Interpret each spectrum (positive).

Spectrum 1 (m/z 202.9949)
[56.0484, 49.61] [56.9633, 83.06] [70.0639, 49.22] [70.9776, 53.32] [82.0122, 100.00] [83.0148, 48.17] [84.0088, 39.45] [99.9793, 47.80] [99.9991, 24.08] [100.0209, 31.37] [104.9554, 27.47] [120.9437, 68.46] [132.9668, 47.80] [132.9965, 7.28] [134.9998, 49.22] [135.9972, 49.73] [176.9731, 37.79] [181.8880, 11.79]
Not annotated. Retention 1.5 min.

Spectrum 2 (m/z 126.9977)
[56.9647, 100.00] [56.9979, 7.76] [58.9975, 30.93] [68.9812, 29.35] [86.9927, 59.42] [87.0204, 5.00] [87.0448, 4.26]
Likely inorganic or metal-containing ion. This scan alone may not settle the call. Retention 1.6 min.

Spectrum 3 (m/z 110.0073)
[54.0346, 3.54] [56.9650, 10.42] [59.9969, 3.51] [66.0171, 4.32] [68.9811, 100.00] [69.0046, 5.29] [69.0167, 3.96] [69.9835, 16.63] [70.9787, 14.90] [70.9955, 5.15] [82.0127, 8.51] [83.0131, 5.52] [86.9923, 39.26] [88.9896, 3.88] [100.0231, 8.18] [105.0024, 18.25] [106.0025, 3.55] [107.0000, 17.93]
Likely magnesium adduct ion: MgC3H4NO2+. This scan alone may not settle the call. Retention 1.6 min.

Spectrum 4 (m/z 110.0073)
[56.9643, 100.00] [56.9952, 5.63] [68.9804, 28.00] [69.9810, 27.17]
Likely inorganic or metal-containing ion. Retention 1.6 min.

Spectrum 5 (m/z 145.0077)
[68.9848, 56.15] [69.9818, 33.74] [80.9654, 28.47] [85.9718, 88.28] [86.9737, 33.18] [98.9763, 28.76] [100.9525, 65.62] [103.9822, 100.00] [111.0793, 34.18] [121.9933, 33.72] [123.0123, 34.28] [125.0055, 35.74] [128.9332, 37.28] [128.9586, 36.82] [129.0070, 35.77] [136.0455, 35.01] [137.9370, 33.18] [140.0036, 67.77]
Likely inorganic or metal-containing ion. This scan alone may not settle the call. Retention 1.6 min.

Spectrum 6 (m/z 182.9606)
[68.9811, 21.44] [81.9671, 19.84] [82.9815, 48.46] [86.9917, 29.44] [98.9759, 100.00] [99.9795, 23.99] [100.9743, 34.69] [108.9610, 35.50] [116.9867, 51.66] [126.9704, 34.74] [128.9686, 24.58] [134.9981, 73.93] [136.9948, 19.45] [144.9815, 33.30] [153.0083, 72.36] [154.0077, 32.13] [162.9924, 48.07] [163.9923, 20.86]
Likely inorganic or metal-containing ion. This scan alone may not settle the call. Retention 1.7 min.

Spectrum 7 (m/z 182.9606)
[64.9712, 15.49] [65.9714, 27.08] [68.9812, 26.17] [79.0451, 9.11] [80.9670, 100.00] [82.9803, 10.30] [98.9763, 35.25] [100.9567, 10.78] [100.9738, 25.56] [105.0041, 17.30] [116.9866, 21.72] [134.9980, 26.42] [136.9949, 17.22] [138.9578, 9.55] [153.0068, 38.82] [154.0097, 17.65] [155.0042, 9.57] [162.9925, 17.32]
Likely inorganic or metal-containing ion. Retention 1.7 min.

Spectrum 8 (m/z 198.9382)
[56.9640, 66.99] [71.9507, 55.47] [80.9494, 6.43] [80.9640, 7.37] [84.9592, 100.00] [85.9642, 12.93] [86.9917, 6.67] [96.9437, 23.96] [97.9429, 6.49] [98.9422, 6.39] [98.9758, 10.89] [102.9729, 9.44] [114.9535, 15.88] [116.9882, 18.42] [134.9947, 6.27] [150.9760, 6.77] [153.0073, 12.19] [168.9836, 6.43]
Likely inorganic or metal-containing ion. Retention 1.7 min.

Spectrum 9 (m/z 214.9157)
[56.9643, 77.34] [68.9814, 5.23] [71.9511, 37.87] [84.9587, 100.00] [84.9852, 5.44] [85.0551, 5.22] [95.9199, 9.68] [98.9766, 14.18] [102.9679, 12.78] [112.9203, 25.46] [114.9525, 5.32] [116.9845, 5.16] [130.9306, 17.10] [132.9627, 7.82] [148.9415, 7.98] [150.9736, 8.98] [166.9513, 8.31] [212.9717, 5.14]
Likely inorganic or metal-containing ion. Retention 1.7 min.

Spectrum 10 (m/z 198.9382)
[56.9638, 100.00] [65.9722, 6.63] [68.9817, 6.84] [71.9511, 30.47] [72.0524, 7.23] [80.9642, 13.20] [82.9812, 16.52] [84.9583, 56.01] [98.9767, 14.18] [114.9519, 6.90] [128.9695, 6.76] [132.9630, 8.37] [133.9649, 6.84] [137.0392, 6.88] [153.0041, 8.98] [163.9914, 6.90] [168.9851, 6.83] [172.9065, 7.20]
Likely inorganic or metal-containing ion. Retention 1.7 min.

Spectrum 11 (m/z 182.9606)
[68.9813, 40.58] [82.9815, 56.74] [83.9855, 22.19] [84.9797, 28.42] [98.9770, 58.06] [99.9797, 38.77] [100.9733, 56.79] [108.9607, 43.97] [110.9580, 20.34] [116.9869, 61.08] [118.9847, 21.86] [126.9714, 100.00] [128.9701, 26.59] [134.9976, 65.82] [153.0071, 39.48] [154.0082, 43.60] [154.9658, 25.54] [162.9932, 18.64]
Likely inorganic or metal-containing ion. This scan alone may not settle the call. Retention 1.7 min.

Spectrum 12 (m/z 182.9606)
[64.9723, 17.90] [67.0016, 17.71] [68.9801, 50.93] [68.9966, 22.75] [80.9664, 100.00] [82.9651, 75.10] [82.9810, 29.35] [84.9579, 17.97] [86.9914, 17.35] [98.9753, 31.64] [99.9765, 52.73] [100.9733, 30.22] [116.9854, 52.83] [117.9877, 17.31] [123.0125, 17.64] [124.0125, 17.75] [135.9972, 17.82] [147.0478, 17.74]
Likely inorganic or metal-containing ion. This scan alone may not settle the call. Retention 1.7 min.

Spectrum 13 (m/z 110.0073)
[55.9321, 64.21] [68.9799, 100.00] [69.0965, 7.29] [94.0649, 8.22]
Likely magnesium adduct ion: MgC3H4NO2+. This scan alone may not settle the call. Retention 1.7 min.

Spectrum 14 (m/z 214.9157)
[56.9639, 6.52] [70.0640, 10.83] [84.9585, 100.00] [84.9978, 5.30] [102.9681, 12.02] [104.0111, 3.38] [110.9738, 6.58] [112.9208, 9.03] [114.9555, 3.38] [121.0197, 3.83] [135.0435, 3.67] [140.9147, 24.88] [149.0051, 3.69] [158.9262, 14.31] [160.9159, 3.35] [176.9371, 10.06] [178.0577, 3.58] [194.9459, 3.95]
Likely inorganic or metal-containing ion. Retention 1.8 min.

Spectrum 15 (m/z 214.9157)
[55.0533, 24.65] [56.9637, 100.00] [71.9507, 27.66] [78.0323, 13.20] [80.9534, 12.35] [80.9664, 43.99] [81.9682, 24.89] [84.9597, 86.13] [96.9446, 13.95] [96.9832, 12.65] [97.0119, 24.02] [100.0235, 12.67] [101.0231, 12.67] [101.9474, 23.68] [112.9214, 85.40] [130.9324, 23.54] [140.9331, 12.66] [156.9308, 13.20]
Likely inorganic or metal-containing ion. This scan alone may not settle the call. Retention 1.8 min.

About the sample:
Source: Brachypodium distachyon and Pseudomonas fluorescens
Instrument: 6520 Quadrupole Time-of-Flight LC/MS
Study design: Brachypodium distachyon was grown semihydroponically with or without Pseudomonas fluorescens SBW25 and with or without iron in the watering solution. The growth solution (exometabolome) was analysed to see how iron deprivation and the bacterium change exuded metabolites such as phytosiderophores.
Material: plant growth solution
Strain: Bd21 and SBW25
Project: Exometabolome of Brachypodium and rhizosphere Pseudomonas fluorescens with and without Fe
